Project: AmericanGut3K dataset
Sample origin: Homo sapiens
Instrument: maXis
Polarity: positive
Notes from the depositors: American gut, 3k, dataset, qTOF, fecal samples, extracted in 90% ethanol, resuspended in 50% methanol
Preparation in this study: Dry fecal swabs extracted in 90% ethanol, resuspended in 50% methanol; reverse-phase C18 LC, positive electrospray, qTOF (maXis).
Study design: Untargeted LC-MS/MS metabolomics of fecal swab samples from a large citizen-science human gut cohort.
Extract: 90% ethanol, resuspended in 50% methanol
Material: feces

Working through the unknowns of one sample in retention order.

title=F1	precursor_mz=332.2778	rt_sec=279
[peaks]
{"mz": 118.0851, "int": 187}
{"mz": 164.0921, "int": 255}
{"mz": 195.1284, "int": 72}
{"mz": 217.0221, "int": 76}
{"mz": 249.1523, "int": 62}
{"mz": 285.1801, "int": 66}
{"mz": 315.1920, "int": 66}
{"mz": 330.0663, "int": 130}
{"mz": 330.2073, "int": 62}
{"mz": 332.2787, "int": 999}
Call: Ion formula probably C18H38NO4+. This scan alone may not settle the call.

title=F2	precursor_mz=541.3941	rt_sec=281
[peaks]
{"mz": 89.0591, "int": 274} C4H9O2+ from *COC(C)CO
{"mz": 117.0902, "int": 999} C6H13O2+
{"mz": 159.1083, "int": 149}
{"mz": 162.1110, "int": 159}
{"mz": 175.1317, "int": 389} C9H19O3+
{"mz": 233.1778, "int": 297}
{"mz": 291.2114, "int": 222} C22H27+
{"mz": 525.2847, "int": 136}
{"mz": 539.2073, "int": 146}
{"mz": 541.3944, "int": 370} precursor
Call: Likely PPG (9), CC(O)COC(C)COC(C)COC(C)COC(C)COC(C)COC(C)COC(C)COC(C)CO (C27H56O10, [M+H]+). Class: Organooxygen compounds.
Chance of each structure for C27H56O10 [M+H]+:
PPG (9), CC(O)COC(C)COC(C)COC(C)COC(C)COC(C)COC(C)COC(C)COC(C)CO (0.83)
other (0.17)

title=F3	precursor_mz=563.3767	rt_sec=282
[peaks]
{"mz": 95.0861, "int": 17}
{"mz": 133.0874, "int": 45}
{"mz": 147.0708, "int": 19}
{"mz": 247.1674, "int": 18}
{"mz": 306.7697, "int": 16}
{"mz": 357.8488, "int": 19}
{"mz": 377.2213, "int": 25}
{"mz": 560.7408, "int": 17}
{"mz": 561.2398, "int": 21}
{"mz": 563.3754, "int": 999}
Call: Composition C27H56NaO10+; not identified further. This ion alone may not settle the call.

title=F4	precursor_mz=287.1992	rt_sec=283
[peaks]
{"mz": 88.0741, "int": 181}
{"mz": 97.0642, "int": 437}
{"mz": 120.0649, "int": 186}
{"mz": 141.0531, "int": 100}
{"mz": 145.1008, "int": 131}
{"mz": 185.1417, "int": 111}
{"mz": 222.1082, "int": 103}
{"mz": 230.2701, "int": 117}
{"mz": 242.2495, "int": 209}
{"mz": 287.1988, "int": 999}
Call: Composition C19H27O2+; not identified further. This scan alone may not settle the call.

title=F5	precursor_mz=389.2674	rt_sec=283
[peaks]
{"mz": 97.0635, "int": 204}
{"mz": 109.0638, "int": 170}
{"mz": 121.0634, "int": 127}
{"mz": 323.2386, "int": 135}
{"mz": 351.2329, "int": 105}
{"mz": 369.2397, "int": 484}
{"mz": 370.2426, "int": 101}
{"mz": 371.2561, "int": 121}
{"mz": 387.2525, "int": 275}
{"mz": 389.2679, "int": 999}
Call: Ion C24H37O4+, likely [M+H]+ of C24H36O4; structure open.

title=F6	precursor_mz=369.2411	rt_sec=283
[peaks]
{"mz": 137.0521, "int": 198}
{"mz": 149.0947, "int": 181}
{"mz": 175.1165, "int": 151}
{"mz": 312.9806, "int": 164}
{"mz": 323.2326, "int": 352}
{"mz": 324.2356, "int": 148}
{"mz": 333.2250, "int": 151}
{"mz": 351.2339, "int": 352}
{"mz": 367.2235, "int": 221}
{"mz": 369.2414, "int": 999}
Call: Ion formula probably C24H33O3+. Some main peaks are unassigned, so the spectrum may be mixed.

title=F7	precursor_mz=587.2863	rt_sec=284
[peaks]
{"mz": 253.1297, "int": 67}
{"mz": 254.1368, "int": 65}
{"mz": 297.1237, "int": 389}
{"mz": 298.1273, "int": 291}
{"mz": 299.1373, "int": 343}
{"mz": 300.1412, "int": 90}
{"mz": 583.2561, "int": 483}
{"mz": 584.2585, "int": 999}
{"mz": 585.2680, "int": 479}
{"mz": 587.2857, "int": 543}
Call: Ion formula probably C33H39N4O6+.

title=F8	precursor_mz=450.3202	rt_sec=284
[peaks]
{"mz": 147.1137, "int": 137}
{"mz": 171.1153, "int": 122}
{"mz": 201.1652, "int": 106}
{"mz": 241.1837, "int": 142}
{"mz": 389.2690, "int": 111} C24H37O4+ loss of C2H7NO
{"mz": 407.2143, "int": 141}
{"mz": 409.2268, "int": 253}
{"mz": 414.3000, "int": 999} C26H40NO3+ loss of 2 H2O
{"mz": 415.3012, "int": 241}
{"mz": 432.3085, "int": 290} C26H42NO4+ loss of H2O
Call: Tentatively glycodeoxycholic acid, CC(CCC(=O)NCC(=O)O)C1CCC2C3CCC4CC(O)CCC4(C)C3CC(O)C12C or a related isomer (C26H43NO5, [M+H]+). Class: Steroids and steroid derivatives.
Chance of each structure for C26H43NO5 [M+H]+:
glycodeoxycholic acid, CC(CCC(=O)NCC(=O)O)C1CCC2C3CCC4CC(O)CCC4(C)C3CC(O)C12C (0.34)
other (0.66)

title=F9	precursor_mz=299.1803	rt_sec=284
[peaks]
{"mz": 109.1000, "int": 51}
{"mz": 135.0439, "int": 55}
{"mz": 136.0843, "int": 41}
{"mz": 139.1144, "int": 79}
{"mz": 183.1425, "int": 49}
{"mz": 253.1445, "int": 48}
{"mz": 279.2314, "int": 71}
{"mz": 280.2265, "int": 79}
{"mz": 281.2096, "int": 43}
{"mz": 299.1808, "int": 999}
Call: No annotation.

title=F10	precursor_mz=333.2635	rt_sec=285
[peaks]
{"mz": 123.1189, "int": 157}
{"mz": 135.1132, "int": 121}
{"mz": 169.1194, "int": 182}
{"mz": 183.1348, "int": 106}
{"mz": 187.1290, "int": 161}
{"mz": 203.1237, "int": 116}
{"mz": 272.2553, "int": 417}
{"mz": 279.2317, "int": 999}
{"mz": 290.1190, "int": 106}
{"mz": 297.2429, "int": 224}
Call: Ion C18H37O5+, likely [M+H]+ of C18H36O5; structure open.

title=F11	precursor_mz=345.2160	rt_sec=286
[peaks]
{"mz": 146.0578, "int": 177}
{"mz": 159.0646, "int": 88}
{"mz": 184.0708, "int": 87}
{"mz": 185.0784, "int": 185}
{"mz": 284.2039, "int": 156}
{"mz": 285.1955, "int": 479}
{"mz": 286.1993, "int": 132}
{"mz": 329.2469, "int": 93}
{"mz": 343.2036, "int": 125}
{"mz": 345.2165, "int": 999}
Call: Ion formula probably C20H29N2O3+. This scan alone may not settle the call.

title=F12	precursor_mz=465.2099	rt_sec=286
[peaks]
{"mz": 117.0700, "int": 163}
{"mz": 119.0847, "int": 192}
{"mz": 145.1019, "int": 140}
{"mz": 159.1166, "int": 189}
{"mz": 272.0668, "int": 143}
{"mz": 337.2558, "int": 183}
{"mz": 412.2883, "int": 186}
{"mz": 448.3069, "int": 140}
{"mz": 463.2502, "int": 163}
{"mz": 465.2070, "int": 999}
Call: Ion formula probably C22H34NaO9+. This scan alone may not settle the call.

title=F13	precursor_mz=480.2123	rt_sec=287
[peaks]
{"mz": 151.0717, "int": 58} C4H11N2O4+
{"mz": 273.1299, "int": 95} C11H19N3O5+•
{"mz": 299.1400, "int": 114} C17H19N2O3+ loss of C9H11NO3
{"mz": 320.1701, "int": 72}
{"mz": 392.2039, "int": 65}
{"mz": 452.2151, "int": 192} C25H30N3O5+ loss of CO
{"mz": 459.3204, "int": 65}
{"mz": 462.2025, "int": 65} C26H28N3O5+ loss of H2O
{"mz": 463.2102, "int": 111} C26H29N3O5+•
{"mz": 480.2134, "int": 999} precursor
Call: Ion formula probably C26H30N3O6+.

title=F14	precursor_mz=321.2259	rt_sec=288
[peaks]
{"mz": 89.0584, "int": 58}
{"mz": 146.0547, "int": 44}
{"mz": 159.1157, "int": 44} C12H15+ loss of C4H18O6
{"mz": 160.1190, "int": 59}
{"mz": 171.1375, "int": 999} C10H19O2+ from *CCOC(=O)CCCCCCC
{"mz": 172.1402, "int": 105}
{"mz": 203.0416, "int": 69}
{"mz": 243.2038, "int": 51}
{"mz": 261.1366, "int": 58}
{"mz": 312.1603, "int": 49}
Call: Likely 2-[2-[2-(2-hydroxyethoxy)ethoxy]ethoxy]ethyl octanoate, CCCCCCCC(=O)OCCOCCOCCOCCO (C16H32O6, [M+H]+). Class: Fatty Acyls. This scan alone may not settle the call.
Chance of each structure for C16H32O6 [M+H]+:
2-[2-[2-(2-hydroxyethoxy)ethoxy]ethoxy]ethyl octanoate, CCCCCCCC(=O)OCCOCCOCCOCCO (0.74)
other (0.26)

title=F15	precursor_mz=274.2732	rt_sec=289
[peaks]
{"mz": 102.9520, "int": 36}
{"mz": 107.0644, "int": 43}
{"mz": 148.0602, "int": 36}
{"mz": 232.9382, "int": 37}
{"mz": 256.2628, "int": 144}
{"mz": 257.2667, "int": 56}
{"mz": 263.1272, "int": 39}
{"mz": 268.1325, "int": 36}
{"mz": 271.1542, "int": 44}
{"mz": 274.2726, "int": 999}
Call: Ion formula probably C16H36NO2+.

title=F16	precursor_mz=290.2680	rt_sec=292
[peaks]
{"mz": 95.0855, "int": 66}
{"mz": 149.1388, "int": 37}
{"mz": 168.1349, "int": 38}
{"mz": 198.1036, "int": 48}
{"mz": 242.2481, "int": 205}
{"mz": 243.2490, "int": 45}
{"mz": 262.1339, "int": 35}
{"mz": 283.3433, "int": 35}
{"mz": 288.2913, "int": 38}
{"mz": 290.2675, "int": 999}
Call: Composition C16H36NO3+; not identified further. This scan alone may not settle the call.

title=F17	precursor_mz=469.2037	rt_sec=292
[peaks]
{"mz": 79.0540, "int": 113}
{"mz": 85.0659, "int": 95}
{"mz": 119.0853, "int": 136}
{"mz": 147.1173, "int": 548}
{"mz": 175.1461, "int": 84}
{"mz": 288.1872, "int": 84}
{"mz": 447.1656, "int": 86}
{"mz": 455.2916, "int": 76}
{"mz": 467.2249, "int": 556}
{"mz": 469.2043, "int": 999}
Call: Ion formula probably C21H34NaO10+. This scan alone may not settle the call.

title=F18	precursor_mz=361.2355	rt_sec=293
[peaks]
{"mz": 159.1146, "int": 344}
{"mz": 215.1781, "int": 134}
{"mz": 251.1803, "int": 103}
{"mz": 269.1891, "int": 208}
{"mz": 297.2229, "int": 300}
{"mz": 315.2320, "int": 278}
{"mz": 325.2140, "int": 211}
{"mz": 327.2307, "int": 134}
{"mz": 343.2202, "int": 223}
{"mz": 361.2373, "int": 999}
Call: Ion formula probably C22H33O4+.

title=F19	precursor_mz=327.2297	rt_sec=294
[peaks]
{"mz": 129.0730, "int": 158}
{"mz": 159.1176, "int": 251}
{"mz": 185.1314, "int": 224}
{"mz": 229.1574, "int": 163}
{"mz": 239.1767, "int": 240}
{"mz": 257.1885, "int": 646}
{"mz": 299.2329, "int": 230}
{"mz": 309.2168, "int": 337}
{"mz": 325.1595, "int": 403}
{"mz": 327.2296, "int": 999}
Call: Ion formula probably C20H32NaO2+.

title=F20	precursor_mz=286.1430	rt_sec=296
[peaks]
{"mz": 84.0788, "int": 47}
{"mz": 112.0752, "int": 106} C6H10NO+ loss of C11H10O2
{"mz": 115.0529, "int": 161} C9H7+ loss of C8H13NO3
{"mz": 135.0411, "int": 162}
{"mz": 143.0485, "int": 93} C10H7O+ loss of C7H13NO2
{"mz": 171.0396, "int": 110}
{"mz": 197.0645, "int": 66}
{"mz": 201.0535, "int": 775} C12H9O3+ loss of C5H11N
{"mz": 202.0558, "int": 162}
{"mz": 286.1427, "int": 999} precursor
Call: [M+H]+ of C17H19NO3; best candidate, uncertain: Piperine, O=C(C=CC=Cc1ccc2c(c1)OCO2)N1CCCCC1. Class: Benzodioxoles. This scan alone may not settle the call.
Chance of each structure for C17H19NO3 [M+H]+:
Piperine, O=C(C=CC=Cc1ccc2c(c1)OCO2)N1CCCCC1 (0.53)
CC1CCCN1C(=O)C=CC=Cc1ccc2c(c1)OCO2 (0.05)
O=C(C=CC=Cc1ccc2c(c1)COO2)N1CCCCC1 (0.04)
O=C(C=CC=Cc1cccc2c1OCO2)N1CCCCC1 (0.04)
other (0.34)

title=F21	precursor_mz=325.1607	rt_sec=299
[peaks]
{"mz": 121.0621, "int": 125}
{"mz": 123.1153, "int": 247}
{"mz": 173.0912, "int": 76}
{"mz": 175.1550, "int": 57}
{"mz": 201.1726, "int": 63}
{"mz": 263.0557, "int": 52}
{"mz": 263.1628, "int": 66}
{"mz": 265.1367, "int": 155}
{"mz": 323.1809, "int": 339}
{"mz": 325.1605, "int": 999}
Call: Ion formula probably C15H26NaO6+. This scan alone may not settle the call.

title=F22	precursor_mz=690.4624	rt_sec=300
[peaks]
{"mz": 89.0587, "int": 43} C4H9O2+ from *CCOCCO
{"mz": 133.0841, "int": 70}
{"mz": 171.1372, "int": 912} C10H19O2+ from *CCOC(=O)CCCCCCC
{"mz": 172.1425, "int": 43}
{"mz": 175.1058, "int": 30}
{"mz": 221.1374, "int": 53} C10H21O5+ from *CCOCCOCCOCCOCCO
{"mz": 479.3214, "int": 36}
{"mz": 673.4370, "int": 154} C32H65O14+ loss of NH3
{"mz": 674.4428, "int": 92}
{"mz": 690.4647, "int": 999} precursor
Call: Likely CCCCCCCC(=O)OCCOCCOCCOCCOCCOCCOCCOCCOCCOCCOCCOCCO (C32H64O14, [M+NH4]+). Class: Fatty Acyls.
Chance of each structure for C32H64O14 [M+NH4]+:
CCCCCCCC(=O)OCCOCCOCCOCCOCCOCCOCCOCCOCCOCCOCCOCCO (0.75)
other (0.25)

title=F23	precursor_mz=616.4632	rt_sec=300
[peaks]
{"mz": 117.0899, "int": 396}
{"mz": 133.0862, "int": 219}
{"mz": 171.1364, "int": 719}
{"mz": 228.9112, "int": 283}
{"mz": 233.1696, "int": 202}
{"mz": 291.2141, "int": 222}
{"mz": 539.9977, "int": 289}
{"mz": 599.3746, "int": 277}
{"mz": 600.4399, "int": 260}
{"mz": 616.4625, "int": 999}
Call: Ion formula probably C30H66NO11+. This scan alone may not settle the call. Some main peaks are unassigned, so the spectrum may be mixed.

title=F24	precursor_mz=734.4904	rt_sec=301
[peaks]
{"mz": 89.0587, "int": 96} C4H9O2+
{"mz": 171.1368, "int": 795} C10H19O2+
{"mz": 172.1402, "int": 82}
{"mz": 177.1144, "int": 83} C11H15NO+•
{"mz": 343.2224, "int": 76}
{"mz": 595.3259, "int": 46}
{"mz": 717.4666, "int": 62}
{"mz": 731.3863, "int": 46}
{"mz": 732.4706, "int": 54}
{"mz": 734.4915, "int": 999} precursor
Call: [M+NH4]+ of C34H68O15; best candidate, uncertain: CCCCCCCC(=O)OCCOCCOCCOCCOCCOCCOCCOCCOCCOCCOCCOCCOCCO. Class: Fatty Acyls. This scan alone may not settle the call.
Chance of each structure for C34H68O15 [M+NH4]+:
CCCCCCCC(=O)OCCOCCOCCOCCOCCOCCOCCOCCOCCOCCOCCOCCOCCO (0.69)
CCCCC(CC)C(=O)OCCOCCOCCOCCOCCOCCOCCOCCOCCOCCOCCOCCOCCO (0.03)
other (0.28)

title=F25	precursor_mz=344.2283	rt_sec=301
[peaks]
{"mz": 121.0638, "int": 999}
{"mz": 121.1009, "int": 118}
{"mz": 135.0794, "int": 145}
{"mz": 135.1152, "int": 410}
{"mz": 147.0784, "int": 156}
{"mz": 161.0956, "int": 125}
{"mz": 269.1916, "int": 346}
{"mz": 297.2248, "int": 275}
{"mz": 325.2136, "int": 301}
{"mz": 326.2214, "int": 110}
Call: Small ions: 121.1009 C9H13+.

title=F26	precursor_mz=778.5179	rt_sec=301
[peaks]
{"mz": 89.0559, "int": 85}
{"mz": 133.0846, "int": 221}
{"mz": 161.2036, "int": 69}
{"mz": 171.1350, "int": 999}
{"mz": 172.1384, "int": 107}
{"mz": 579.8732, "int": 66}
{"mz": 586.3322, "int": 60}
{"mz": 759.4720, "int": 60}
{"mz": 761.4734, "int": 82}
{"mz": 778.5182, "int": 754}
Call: Ion formula probably C36H76NO16+. This ion alone may not settle the call. Some main peaks are unassigned, so the spectrum may be mixed.

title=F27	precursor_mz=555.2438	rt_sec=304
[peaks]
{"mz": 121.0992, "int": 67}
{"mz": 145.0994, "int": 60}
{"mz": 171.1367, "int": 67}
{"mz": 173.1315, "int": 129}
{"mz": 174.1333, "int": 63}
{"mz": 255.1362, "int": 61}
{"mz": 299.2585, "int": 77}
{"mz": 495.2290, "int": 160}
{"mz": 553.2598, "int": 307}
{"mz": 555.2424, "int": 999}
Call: Ion formula probably C25H40NaO12+. This scan alone may not settle the call.

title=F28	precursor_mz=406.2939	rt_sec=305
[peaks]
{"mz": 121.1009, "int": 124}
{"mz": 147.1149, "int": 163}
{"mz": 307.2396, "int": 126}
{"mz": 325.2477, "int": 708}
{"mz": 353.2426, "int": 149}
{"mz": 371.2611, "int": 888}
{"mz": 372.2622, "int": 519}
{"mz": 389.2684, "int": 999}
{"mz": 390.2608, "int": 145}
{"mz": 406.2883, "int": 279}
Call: Composition C24H40NO4+; not identified further. This scan alone may not settle the call.

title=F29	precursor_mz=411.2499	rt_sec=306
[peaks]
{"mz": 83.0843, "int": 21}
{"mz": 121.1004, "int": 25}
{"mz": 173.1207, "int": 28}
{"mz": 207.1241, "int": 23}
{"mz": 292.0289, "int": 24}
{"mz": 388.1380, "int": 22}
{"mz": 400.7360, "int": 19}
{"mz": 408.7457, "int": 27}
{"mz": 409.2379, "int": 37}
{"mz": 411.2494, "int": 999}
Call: Ion formula probably C24H36NaO4+. This scan alone may not settle the call.

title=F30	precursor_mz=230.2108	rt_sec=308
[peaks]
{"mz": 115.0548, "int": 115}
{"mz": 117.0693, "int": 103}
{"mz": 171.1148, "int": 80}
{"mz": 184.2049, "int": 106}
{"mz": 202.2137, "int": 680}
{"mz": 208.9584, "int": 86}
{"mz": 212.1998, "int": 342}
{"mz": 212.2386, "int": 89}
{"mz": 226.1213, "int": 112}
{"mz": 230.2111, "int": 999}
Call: Ion formula probably C13H28NO2+.
